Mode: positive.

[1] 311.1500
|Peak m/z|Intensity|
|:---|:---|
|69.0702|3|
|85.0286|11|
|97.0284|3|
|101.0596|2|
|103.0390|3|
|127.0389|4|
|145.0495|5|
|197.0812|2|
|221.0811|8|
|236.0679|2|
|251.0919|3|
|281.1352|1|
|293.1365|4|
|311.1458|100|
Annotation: Candidate ion formulas, none certain: C16H23O6+, score 0.87. If right, neutral C16H22O6, [M+H]+. If C16H23O6+: main product ions: 251.0919 C13H15O5+, 221.0811 C12H13O4+, 197.0812 C10H13O4+, 145.0495 C6H9O4+, 127.0389 C6H7O3+, 103.0390 C4H7O3+, 101.0596 C5H9O2+, 97.0284 C5H5O2+, 85.0286 C4H5O2+, 69.0702 C5H9+. Eluted at 1.6 min.

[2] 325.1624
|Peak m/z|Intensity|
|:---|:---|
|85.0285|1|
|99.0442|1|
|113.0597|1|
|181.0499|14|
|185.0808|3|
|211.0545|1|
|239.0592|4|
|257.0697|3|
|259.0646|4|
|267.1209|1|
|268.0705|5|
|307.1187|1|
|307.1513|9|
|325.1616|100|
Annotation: The ion is C15H26NaO6+. This scan alone may not settle the call. Eluted at 1.6 min.

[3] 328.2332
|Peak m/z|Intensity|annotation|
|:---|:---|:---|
|87.0443|4||
|89.0599|100|C4H9O2+|
|95.0859|3||
|103.0391|33|C4H7O3+|
|103.0756|9|C5H11O2+|
|107.0702|3||
|133.0861|65|C6H13O3+|
|134.0899|3||
|139.0394|3||
|177.1125|16|C8H17O4+|
|221.0819|3||
|283.1749|82|C12H27O7+ (loss of C2H7N)|
|309.1677|13||
|310.1712|5||
Annotation: C14H34NO7+; most likely C14H30O7 as [M+NH4]+. No structure assigned. Likely class: Organooxygen compounds. Eluted at 1.6 min.
Candidates for C14H30O7 [M+NH4]+, with the chance of each: CCOCCOCCOCCOCCOCCOCCO (38%) | CCC(O)COCCOCCOCCOCCOCCO (4%) | something else (58%)

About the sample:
Organism or sample type: Homo sapiens
MS platform: Q Exactive
This injection: clinical group: healthy; material: arm skin; method: C18 positive ESI, Q Exactive; extract: ethanol-water (9:1)
Dataset: Amerindians UrbanizationGradient
